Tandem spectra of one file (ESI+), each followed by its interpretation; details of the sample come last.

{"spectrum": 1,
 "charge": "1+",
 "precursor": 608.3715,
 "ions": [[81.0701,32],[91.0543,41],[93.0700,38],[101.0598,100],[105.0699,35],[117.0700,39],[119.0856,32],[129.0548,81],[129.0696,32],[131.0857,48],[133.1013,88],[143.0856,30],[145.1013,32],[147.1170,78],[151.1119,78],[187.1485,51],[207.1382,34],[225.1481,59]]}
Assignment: Ranked ion formulas (unconfirmed): C33H55NO7P+ (score 0.57, explains 100%). If right, neutral C33H54NO7P, [M+H]+. If C33H55NO7P+: fragment formulas: 225.1481 C13H21O3+, 207.1382 C13H19O2+, 187.1485 C14H19+, 151.1119 C10H15O+, 147.1170 C11H15+, 145.1013 C11H13+, 143.0856 C11H11+, 131.0857 C10H11+, 129.0696 C10H9+, 129.0548 C6H9O3+, 119.0856 C9H11+, 117.0700 C9H9+, 105.0699 C8H9+, 101.0598 C5H9O2+, 93.0700 C7H9+, 91.0543 C7H7+, 81.0701 C6H9+. RT 11.3 min.

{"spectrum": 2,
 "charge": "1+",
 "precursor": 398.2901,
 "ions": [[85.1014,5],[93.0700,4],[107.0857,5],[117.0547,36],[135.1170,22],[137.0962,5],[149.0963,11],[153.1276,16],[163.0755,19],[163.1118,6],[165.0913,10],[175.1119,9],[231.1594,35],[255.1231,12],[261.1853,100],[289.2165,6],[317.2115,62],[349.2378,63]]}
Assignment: Ion C22H40NO5+, likely [M+NH4]+ of C22H36O5; structure open. Estimated probability 0.94. RT 10.8 min.
Fragment ions: 85.1014 C6H13+; 93.0700 C7H9+; 107.0857 C8H11+; 117.0547 C5H9O3+; 135.1170 C10H15+; 137.0962 C9H13O+; 149.0963 C10H13O+; 153.1276 C10H17O+; 163.0755 C10H11O2+; 163.1118 C11H15O+; 165.0913 C10H13O2+; 175.1119 C12H15O+; 231.1594 C12H23O4+; 255.1231 C13H19O5+; 289.2165 C19H29O2+; 317.2115 C20H29O3+ (loss of C2H11NO2); 349.2378 C21H33O4+ (loss of CH7NO)

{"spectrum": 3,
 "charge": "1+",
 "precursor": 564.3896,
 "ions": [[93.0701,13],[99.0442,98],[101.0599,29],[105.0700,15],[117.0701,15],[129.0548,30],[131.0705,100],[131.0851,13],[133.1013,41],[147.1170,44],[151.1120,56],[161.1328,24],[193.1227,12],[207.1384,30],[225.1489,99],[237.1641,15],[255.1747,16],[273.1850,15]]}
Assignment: Ion formula probably C32H54NO7+. Estimated probability 0.81. RT 11.0 min.
Fragment ions: 93.0701 C7H9+; 99.0442 C5H7O2+; 101.0599 C5H9O2+; 105.0700 C8H9+; 117.0701 C9H9+; 129.0548 C6H9O3+; 131.0705 C6H11O3+; 131.0851 C10H11+; 147.1170 C11H15+; 151.1120 C10H15O+; 161.1328 C12H17+; 193.1227 C12H17O2+; 207.1384 C13H19O2+; 225.1489 C13H21O3+; 237.1641 C18H21+; 255.1747 C18H23O+; 273.1850 C18H25O2+

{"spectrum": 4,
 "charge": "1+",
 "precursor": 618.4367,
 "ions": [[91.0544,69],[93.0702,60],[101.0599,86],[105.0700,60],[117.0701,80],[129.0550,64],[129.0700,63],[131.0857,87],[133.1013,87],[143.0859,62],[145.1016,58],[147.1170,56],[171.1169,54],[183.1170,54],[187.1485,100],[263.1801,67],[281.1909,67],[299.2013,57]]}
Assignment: Ion formula probably C36H60NO7+. Estimated probability 0.86. RT 10.9 min.
Fragment ions: 91.0544 C7H7+; 93.0702 C7H9+; 101.0599 C5H9O2+; 105.0700 C8H9+; 117.0701 C9H9+; 129.0550 C6H9O3+; 129.0700 C10H9+; 131.0857 C10H11+; 143.0859 C11H11+; 145.1016 C11H13+; 147.1170 C11H15+; 171.1169 C13H15+; 183.1170 C14H15+; 187.1485 C14H19+; 263.1801 C20H23+; 281.1909 C20H25O+; 299.2013 C20H27O2+

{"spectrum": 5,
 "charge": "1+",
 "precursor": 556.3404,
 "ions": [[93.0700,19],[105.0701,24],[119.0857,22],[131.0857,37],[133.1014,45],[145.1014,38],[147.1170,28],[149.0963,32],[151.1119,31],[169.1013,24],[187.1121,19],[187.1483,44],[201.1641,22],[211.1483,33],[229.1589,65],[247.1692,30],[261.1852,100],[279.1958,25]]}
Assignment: Ranked ion formulas (unconfirmed): C29H51NO7P+ (score 0.58, explains 100%). If right, neutral C29H50NO7P, [M+H]+. If C29H51NO7P+: assigned ions: 279.1958 C17H27O3+, 261.1852 C17H25O2+, 247.1692 C16H23O2+, 229.1589 C16H21O+, 211.1483 C16H19+, 201.1641 C15H21+, 187.1483 C14H19+, 187.1121 C13H15O+, 169.1013 C13H13+, 151.1119 C10H15O+, 149.0963 C10H13O+, 147.1170 C11H15+, 145.1014 C11H13+, 131.0857 C10H11+, 119.0857 C9H11+, 105.0701 C8H9+, 93.0700 C7H9+. RT 11.3 min.

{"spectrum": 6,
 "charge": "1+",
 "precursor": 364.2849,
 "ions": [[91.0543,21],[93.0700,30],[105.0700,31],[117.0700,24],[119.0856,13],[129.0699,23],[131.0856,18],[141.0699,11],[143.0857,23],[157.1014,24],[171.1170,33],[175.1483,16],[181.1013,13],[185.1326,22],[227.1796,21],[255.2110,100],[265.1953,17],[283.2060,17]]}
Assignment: Ion C22H38NO3+, likely [M+NH4]+ of C22H34O3; structure open. Estimated probability 0.86. RT 11.1 min.
Fragment ions: 91.0543 C7H7+; 93.0700 C7H9+; 105.0700 C8H9+; 117.0700 C9H9+; 119.0856 C9H11+; 129.0699 C10H9+; 131.0856 C10H11+; 141.0699 C11H9+; 143.0857 C11H11+; 157.1014 C12H13+; 171.1170 C13H15+; 175.1483 C13H19+; 181.1013 C14H13+; 185.1326 C14H17+; 255.2110 C19H27+; 265.1953 C20H25+ (loss of C2H13NO3); 283.2060 C20H27O+ (loss of C2H11NO2)

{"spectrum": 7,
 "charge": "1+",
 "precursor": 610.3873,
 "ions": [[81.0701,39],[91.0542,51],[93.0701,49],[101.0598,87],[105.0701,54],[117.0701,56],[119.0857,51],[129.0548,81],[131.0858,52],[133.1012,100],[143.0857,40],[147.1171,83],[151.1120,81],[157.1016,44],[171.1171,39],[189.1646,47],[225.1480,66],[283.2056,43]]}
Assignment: Small ions: 171.1171 C13H15+, 157.1016 C12H13+, 151.1120 C10H15O+, 147.1171 C11H15+, 143.0857 C11H11+, 131.0858 C10H11+, 129.0548 C6H9O3+, 119.0857 C9H11+, 117.0701 C9H9+, 105.0701 C8H9+, 101.0598 C5H9O2+, 93.0701 C7H9+, 91.0542 C7H7+, 81.0701 C6H9+. RT 11.6 min.

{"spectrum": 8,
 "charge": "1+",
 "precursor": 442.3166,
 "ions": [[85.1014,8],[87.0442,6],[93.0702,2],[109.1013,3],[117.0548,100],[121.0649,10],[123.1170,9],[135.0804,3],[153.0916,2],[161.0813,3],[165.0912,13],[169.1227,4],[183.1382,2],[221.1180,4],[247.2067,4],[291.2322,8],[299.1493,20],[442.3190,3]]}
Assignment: [M+NH4]+ of C24H40O6; a weak lead is CCCCCCCCCc1ccc(OCCOCCOCCOCC(=O)OC)cc1 or something close to it. Likely class: Phenol ethers. Estimated probability 0.52. RT 10.8 min.
Ranked candidates for C24H40O6 [M+NH4]+: CCCCCCCCCc1ccc(OCCOCCOCCOCC(=O)OC)cc1, p=0.43; CCCCCCC(C)(C)c1ccc(OCCOCCOCCOCC(=O)OC)cc1 (in silico), p=0.04; none of these, p=0.53
Fragment ions: 85.1014 C6H13+; 87.0442 C4H7O2+; 117.0548 C5H9O3+; 121.0649 C8H9O+; 123.1170 C9H15+; 165.0912 C10H13O2+; 169.1227 C10H17O2+; 221.1180 C13H17O3+; 247.2067 C17H27O+; 291.2322 C19H31O2+; 299.1493 C15H23O6+; 442.3190 C24H44NO6+ precursor

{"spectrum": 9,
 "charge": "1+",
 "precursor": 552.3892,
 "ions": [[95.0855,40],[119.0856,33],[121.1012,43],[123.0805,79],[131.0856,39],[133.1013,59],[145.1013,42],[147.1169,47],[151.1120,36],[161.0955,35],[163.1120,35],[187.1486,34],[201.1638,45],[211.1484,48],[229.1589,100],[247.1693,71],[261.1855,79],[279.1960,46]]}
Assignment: Ion formula probably C31H54NO7+. Estimated probability 0.81. RT 11.1 min.
Fragment ions: 95.0855 C7H11+; 119.0856 C9H11+; 131.0856 C10H11+; 145.1013 C11H13+; 147.1169 C11H15+; 151.1120 C10H15O+; 161.0955 C11H13O+; 163.1120 C11H15O+; 187.1486 C14H19+; 201.1638 C15H21+; 211.1484 C16H19+; 229.1589 C16H21O+; 247.1693 C16H23O2+; 261.1855 C17H25O2+; 279.1960 C17H27O3+

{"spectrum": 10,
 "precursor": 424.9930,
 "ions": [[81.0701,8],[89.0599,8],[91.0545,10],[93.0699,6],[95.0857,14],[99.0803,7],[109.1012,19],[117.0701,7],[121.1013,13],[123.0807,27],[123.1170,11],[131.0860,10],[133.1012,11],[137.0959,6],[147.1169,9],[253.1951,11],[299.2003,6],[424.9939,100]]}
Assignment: Ranked ion formulas (unconfirmed): C22H15BrClO2+ (score 0.21, explains 90%). Small ions: 147.1169 C11H15+, 137.0959 C9H13O+, 131.0860 C10H11+, 123.1170 C9H15+, 117.0701 C9H9+, 109.1012 C8H13+, 99.0803 C6H11O+, 95.0857 C7H11+, 93.0699 C7H9+, 91.0545 C7H7+, 89.0599 C4H9O2+, 81.0701 C6H9+. RT 10.9 min.

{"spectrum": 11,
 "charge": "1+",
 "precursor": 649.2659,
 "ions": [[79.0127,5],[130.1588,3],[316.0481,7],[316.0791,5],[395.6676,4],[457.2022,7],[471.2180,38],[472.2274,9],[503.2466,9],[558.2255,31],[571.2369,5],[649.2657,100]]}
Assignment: Ranked ion formulas (unconfirmed): C37H37N4O7+ (score 0.09, explains 81%). Small ions: 130.1588 C8H20N+. RT 11.3 min.

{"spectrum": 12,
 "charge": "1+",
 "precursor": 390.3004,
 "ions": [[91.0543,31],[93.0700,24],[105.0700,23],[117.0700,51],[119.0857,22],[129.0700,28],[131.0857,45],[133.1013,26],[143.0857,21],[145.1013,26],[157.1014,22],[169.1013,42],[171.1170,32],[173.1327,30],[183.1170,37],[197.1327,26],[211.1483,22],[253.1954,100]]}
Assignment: Ion formula probably C24H40NO3+. Estimated probability 0.84. RT 10.9 min.
Fragment ions: 91.0543 C7H7+; 93.0700 C7H9+; 105.0700 C8H9+; 117.0700 C9H9+; 119.0857 C9H11+; 129.0700 C10H9+; 131.0857 C10H11+; 143.0857 C11H11+; 145.1013 C11H13+; 157.1014 C12H13+; 169.1013 C13H13+; 171.1170 C13H15+; 173.1327 C13H17+; 183.1170 C14H15+; 197.1327 C15H17+; 211.1483 C16H19+

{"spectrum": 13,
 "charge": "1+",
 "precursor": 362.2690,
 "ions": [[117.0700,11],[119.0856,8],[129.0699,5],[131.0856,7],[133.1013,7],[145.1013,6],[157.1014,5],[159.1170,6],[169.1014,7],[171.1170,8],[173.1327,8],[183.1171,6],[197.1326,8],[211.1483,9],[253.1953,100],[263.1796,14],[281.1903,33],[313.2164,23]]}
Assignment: Ion C22H36NO3+, likely [M+NH4]+ of C22H32O3; structure open. Estimated probability 0.85. RT 11.0 min.
Fragment ions: 117.0700 C9H9+; 119.0856 C9H11+; 129.0699 C10H9+; 131.0856 C10H11+; 145.1013 C11H13+; 157.1014 C12H13+; 159.1170 C12H15+; 169.1014 C13H13+; 171.1170 C13H15+; 173.1327 C13H17+; 183.1171 C14H15+; 197.1326 C15H17+; 253.1953 C19H25+; 263.1796 C20H23+ (loss of C2H13NO3); 281.1903 C20H25O+ (loss of C2H11NO2); 313.2164 C21H29O2+ (loss of CH7NO)

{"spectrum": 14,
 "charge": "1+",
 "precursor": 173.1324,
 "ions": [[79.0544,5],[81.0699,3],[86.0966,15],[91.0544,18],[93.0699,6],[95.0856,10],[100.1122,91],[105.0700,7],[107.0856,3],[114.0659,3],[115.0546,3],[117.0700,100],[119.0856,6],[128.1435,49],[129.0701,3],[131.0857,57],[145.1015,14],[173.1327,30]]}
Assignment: Precursor loses C2H4 to 145.1015, C3H6 to 131.0857, C4H8 to 117.0700, C6H6 to 95.0856. Small ions: 145.1015 C11H13+, 131.0857 C10H11+, 119.0856 C9H11+, 117.0700 C9H9+, 105.0700 C8H9+, 95.0856 C7H11+, 93.0699 C7H9+, 91.0544 C7H7+, 79.0544 C6H7+. RT 10.9 min.

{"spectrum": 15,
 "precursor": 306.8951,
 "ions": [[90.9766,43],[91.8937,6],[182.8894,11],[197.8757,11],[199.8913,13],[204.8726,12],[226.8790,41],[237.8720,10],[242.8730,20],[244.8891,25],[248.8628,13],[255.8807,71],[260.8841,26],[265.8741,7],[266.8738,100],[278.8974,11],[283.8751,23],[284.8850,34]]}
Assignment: Reads as inorganic or metal-containing ion. Estimated probability 0.80. RT 13.0 min.

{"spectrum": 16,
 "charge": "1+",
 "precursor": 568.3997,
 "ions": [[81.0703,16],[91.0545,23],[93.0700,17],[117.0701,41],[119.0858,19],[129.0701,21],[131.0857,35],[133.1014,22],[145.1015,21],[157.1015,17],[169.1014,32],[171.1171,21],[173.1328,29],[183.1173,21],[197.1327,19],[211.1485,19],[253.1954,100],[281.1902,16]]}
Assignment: Ion formula probably C35H54NO5+. Estimated probability 0.72. RT 11.1 min.
Fragment ions: 81.0703 C6H9+; 91.0545 C7H7+; 93.0700 C7H9+; 117.0701 C9H9+; 119.0858 C9H11+; 129.0701 C10H9+; 131.0857 C10H11+; 145.1015 C11H13+; 157.1015 C12H13+; 169.1014 C13H13+; 171.1171 C13H15+; 173.1328 C13H17+; 183.1173 C14H15+; 197.1327 C15H17+; 211.1485 C16H19+; 253.1954 C19H25+; 281.1902 C20H25O+

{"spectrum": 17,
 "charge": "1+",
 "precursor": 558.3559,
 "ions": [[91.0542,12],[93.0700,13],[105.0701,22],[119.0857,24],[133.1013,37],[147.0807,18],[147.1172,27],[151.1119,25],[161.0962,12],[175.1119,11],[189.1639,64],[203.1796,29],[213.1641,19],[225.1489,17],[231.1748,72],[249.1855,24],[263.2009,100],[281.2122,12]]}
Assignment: Ranked ion formulas (unconfirmed): C29H53NO7P+ (score 0.61, explains 100%). If right, neutral C29H52NO7P, [M+H]+. If C29H53NO7P+: fragment formulas: 281.2122 C17H29O3+, 263.2009 C17H27O2+, 249.1855 C16H25O2+, 231.1748 C16H23O+, 225.1489 C13H21O3+, 213.1641 C16H21+, 203.1796 C15H23+, 189.1639 C14H21+, 175.1119 C12H15O+, 161.0962 C11H13O+, 151.1119 C10H15O+, 147.1172 C11H15+, 147.0807 C10H11O+, 119.0857 C9H11+, 105.0701 C8H9+, 93.0700 C7H9+, 91.0542 C7H7+. RT 11.6 min.

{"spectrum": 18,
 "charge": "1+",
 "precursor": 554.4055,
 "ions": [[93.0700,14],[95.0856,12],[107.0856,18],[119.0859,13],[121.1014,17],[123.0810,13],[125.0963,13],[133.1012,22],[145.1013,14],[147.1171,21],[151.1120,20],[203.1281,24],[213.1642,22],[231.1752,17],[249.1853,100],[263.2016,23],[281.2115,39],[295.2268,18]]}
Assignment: Ion formula probably C31H56NO7+. Estimated probability 0.81. RT 11.3 min.
Fragment ions: 93.0700 C7H9+; 95.0856 C7H11+; 107.0856 C8H11+; 119.0859 C9H11+; 125.0963 C8H13O+; 145.1013 C11H13+; 147.1171 C11H15+; 151.1120 C10H15O+; 203.1281 C10H19O4+; 213.1642 C16H21+; 231.1752 C16H23O+; 249.1853 C16H25O2+; 263.2016 C17H27O2+; 281.2115 C17H29O3+; 295.2268 C18H31O3+

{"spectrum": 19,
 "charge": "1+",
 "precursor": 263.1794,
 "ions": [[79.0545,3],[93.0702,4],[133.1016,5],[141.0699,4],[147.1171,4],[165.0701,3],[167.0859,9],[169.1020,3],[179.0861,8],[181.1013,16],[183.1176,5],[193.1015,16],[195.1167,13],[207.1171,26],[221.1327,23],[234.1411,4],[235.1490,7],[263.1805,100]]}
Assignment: Ion formula probably C20H23+. Estimated probability 0.80. RT 10.9 min.
Fragment ions: 79.0545 C6H7+; 93.0702 C7H9+; 141.0699 C11H9+; 147.1171 C11H15+; 165.0701 C13H9+ (loss of C7H14); 167.0859 C13H11+ (loss of C7H12); 169.1020 C13H13+ (loss of C7H10); 179.0861 C14H11+ (loss of C6H12); 181.1013 C14H13+ (loss of C6H10); 183.1176 C14H15+ (loss of C6H8); 193.1015 C15H13+ (loss of C5H10); 195.1167 C15H15+ (loss of C5H8); 207.1171 C16H15+ (loss of C4H8); 221.1327 C17H17+ (loss of C3H6); 234.1411 C18H18+•; 235.1490 C18H19+ (loss of C2H4); 263.1805 C20H23+ precursor

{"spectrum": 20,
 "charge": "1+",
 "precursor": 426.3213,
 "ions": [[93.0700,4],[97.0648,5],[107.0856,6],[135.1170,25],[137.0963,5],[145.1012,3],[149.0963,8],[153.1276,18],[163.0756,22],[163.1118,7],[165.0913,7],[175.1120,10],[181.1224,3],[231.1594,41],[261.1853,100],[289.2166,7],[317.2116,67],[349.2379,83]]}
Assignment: Ion formula probably C24H44NO5+. Estimated probability 0.65. RT 10.8 min.
Fragment ions: 97.0648 C6H9O+; 107.0856 C8H11+; 135.1170 C10H15+; 137.0963 C9H13O+; 149.0963 C10H13O+; 153.1276 C10H17O+; 163.0756 C10H11O2+; 163.1118 C11H15O+; 165.0913 C10H13O2+; 175.1120 C12H15O+; 231.1594 C12H23O4+; 349.2379 C21H33O4+ (loss of C3H11NO)

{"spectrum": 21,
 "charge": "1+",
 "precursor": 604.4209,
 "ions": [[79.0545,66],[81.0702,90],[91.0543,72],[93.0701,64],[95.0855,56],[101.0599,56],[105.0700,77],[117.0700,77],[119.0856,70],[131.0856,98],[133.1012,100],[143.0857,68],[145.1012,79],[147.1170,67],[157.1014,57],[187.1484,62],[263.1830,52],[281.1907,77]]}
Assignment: Ion C35H58NO7+, likely [M+NH4]+ of C35H54O7; structure open. Estimated probability 0.84. RT 11.4 min.
Fragment ions: 79.0545 C6H7+; 81.0702 C6H9+; 91.0543 C7H7+; 93.0701 C7H9+; 95.0855 C7H11+; 101.0599 C5H9O2+; 105.0700 C8H9+; 117.0700 C9H9+; 119.0856 C9H11+; 131.0856 C10H11+; 143.0857 C11H11+; 145.1012 C11H13+; 147.1170 C11H15+; 157.1014 C12H13+; 187.1484 C14H19+; 281.1907 C20H25O+

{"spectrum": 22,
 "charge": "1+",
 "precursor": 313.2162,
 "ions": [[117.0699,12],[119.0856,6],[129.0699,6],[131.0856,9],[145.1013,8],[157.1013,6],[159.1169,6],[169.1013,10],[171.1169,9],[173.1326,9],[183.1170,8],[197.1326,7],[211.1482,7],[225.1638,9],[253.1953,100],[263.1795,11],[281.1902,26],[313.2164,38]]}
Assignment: The ion is C21H29O2+. A better scan would help confirm this. Estimated probability 0.98. RT 10.9 min.
Fragment ions: 117.0699 C9H9+; 119.0856 C9H11+; 129.0699 C10H9+; 131.0856 C10H11+; 145.1013 C11H13+; 157.1013 C12H13+; 159.1169 C12H15+; 169.1013 C13H13+; 171.1169 C13H15+; 173.1326 C13H17+; 183.1170 C14H15+; 197.1326 C15H17+; 211.1482 C16H19+; 225.1638 C17H21+ (loss of C4H8O2); 253.1953 C19H25+ (loss of C2H4O2); 263.1795 C20H23+ (loss of CH6O2); 281.1902 C20H25O+ (loss of CH4O); 313.2164 C21H29O2+ precursor

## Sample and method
Organism: Pseudo-nitzschia cuspidata
Mass spectrometer: Q Exactive
Method: Q Exactive
Treatment: jasmonic acid
Project: 220420 PcuspJA EnvMetabOrbi
Tags: Ocean
